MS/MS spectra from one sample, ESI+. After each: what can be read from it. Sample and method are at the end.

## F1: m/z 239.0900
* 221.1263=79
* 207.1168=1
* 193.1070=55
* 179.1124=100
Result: Ion formula probably C12H15O5+. This scan alone may not settle the call. Some main peaks are unassigned, so the spectrum may be mixed. Retention time: 10.4 min.

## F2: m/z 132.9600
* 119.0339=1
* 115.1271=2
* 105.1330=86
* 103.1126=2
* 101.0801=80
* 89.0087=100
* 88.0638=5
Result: Likely inorganic or metal-containing ion. This scan alone may not settle the call. Retention time: 10.8 min.

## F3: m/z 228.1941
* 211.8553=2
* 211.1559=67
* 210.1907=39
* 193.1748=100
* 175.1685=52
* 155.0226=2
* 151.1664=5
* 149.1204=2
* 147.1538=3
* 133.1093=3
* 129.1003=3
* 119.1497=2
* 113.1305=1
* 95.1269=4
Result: Ion formula probably C13H26NO2+. This scan alone may not settle the call. Some main peaks are unassigned, so the spectrum may be mixed. Retention time: 11.1 min.

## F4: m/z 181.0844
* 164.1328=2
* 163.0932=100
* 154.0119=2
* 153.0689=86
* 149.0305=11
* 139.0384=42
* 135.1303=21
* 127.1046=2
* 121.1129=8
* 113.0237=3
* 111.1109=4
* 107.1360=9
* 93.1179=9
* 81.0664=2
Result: Ion formula probably C10H13O3+. This scan alone may not settle the call. Some main peaks are unassigned, so the spectrum may be mixed. Retention time: 11.1 min.

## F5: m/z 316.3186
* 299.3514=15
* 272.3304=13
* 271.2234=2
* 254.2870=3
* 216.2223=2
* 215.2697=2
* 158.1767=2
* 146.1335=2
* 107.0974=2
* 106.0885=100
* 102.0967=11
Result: Ion formula probably C19H42NO2+. This scan alone may not settle the call. Some main peaks are unassigned, so the spectrum may be mixed. Retention time: 11.2 min.

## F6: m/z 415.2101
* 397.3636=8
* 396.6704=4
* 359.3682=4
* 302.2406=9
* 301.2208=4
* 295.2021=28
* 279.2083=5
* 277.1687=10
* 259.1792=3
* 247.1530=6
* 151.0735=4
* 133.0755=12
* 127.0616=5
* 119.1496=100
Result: Ion formula probably C24H31O6+. This scan alone may not settle the call. Some main peaks are unassigned, so the spectrum may be mixed. Retention time: 11.4 min.

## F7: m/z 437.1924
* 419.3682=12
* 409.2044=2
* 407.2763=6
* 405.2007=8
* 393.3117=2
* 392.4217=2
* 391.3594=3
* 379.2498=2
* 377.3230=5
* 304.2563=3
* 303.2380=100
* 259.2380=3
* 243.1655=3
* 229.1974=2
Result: Ion formula probably C24H30NaO6+. Another ion of the same compound would help confirm this. Some main peaks are unassigned, so the spectrum may be mixed. Retention time: 11.6 min.

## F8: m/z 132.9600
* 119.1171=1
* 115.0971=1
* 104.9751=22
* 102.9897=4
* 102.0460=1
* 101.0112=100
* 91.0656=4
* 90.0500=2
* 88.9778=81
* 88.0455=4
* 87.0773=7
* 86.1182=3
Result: Likely inorganic or metal-containing ion. This scan alone may not settle the call. Retention time: 11.6 min.

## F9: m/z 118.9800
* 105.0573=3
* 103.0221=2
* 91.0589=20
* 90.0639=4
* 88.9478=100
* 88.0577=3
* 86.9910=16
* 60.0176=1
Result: Likely inorganic or metal-containing ion. Retention time: 11.7 min.

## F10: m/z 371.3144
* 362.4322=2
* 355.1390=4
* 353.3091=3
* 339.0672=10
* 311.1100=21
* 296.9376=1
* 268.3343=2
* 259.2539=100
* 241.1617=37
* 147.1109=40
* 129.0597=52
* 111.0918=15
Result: Ion formula probably C22H43O4+. This scan alone may not settle the call. Some main peaks are unassigned, so the spectrum may be mixed. Retention time: 11.7 min.

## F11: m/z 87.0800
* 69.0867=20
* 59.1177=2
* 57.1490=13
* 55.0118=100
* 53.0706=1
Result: Ion formula probably C5H11O+. Some main peaks are unassigned, so the spectrum may be mixed. Retention time: 11.8 min.

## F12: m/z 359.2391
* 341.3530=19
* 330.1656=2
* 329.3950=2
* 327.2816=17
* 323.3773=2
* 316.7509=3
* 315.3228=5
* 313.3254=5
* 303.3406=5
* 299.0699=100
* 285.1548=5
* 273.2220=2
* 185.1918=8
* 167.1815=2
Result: Likely siloxane background ion. This scan alone may not settle the call. Retention time: 11.8 min.

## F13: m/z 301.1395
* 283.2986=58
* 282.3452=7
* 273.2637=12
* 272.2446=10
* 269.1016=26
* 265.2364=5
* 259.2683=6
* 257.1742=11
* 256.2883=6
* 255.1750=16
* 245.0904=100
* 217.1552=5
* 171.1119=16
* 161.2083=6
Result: Ion formula probably C16H22NaO4+. Another ion of the same compound would help confirm this. Some main peaks are unassigned, so the spectrum may be mixed. Retention time: 11.9 min.

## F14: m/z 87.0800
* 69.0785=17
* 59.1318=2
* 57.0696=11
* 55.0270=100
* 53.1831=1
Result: Ion formula probably C5H11O+. This scan alone may not settle the call. Some main peaks are unassigned, so the spectrum may be mixed. Retention time: 11.9 min.

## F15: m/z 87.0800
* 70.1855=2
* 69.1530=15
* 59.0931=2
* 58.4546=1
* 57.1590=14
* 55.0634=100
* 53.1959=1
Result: Composition C5H11O+; not identified further. This scan alone may not settle the call. Some main peaks are unassigned, so the spectrum may be mixed. Retention time: 11.9 min.

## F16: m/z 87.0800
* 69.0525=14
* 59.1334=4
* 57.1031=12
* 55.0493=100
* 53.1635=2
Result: Ion formula probably C5H11O+. This scan alone may not settle the call. Some main peaks are unassigned, so the spectrum may be mixed. Retention time: 12.0 min.

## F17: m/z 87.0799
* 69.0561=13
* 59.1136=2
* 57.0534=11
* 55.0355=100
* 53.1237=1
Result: Ion formula probably C5H11O+. This scan alone may not settle the call. Some main peaks are unassigned, so the spectrum may be mixed. Retention time: 12.0 min.

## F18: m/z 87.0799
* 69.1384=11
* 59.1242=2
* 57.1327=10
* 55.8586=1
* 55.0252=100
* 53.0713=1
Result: Ion formula probably C5H11O+. This scan alone may not settle the call. Some main peaks are unassigned, so the spectrum may be mixed. Retention time: 12.0 min.

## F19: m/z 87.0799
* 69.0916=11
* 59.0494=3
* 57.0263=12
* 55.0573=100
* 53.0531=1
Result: Composition C5H11O+; not identified further. This scan alone may not settle the call. Some main peaks are unassigned, so the spectrum may be mixed. Retention time: 12.1 min.

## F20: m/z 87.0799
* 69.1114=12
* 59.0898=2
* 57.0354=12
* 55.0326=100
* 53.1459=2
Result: Ion formula probably C5H11O+. This scan alone may not settle the call. Some main peaks are unassigned, so the spectrum may be mixed. Retention time: 12.1 min.

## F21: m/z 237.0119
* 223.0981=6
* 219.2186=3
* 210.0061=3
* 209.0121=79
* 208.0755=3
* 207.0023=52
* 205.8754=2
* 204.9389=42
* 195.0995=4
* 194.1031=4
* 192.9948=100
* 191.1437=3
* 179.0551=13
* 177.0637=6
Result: Likely inorganic or metal-containing ion. This scan alone may not settle the call. Retention time: 12.1 min.

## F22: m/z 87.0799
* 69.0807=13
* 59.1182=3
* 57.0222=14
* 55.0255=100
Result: Ion formula probably C5H11O+. This scan alone may not settle the call. Some main peaks are unassigned, so the spectrum may be mixed. Retention time: 12.1 min.

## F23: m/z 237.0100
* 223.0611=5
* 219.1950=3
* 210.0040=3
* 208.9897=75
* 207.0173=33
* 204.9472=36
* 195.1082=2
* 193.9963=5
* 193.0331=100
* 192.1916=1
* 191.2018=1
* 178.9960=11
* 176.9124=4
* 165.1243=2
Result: Likely inorganic or metal-containing ion. This scan alone may not settle the call. Retention time: 13.1 min.

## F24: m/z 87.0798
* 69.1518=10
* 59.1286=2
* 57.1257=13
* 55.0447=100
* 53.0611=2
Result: Composition C5H11O+; not identified further. This scan alone may not settle the call. Some main peaks are unassigned, so the spectrum may be mixed. Retention time: 13.2 min.

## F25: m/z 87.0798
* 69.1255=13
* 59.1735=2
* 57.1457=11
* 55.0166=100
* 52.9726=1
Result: Ion formula probably C5H11O+. This scan alone may not settle the call. Some main peaks are unassigned, so the spectrum may be mixed. Retention time: 13.2 min.

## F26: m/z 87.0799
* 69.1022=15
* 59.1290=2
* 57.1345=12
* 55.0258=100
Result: Ion formula probably C5H11O+. This scan alone may not settle the call. Some main peaks are unassigned, so the spectrum may be mixed. Retention time: 13.3 min.

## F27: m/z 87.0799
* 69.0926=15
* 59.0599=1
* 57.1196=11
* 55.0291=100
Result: Ion formula probably C5H11O+. This scan alone may not settle the call. Some main peaks are unassigned, so the spectrum may be mixed. Retention time: 13.4 min.

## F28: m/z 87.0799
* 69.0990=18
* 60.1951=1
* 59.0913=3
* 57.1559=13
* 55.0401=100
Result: Ion formula probably C5H11O+. Some main peaks are unassigned, so the spectrum may be mixed. Retention time: 13.4 min.

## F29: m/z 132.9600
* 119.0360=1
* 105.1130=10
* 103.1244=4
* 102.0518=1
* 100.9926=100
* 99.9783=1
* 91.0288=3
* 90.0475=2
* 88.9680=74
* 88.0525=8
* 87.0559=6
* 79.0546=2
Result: Likely inorganic or metal-containing ion. This scan alone may not settle the call. Retention time: 13.4 min.

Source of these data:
Species: Homo sapiens
MS platform: LTQ Orbitrap Velos (Thermo Scientific)
Preparation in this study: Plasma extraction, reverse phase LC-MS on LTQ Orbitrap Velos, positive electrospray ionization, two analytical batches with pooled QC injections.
Material: maternal plasma
Data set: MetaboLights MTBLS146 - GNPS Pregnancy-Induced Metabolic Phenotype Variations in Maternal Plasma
Tags: Homo sapiens
Repository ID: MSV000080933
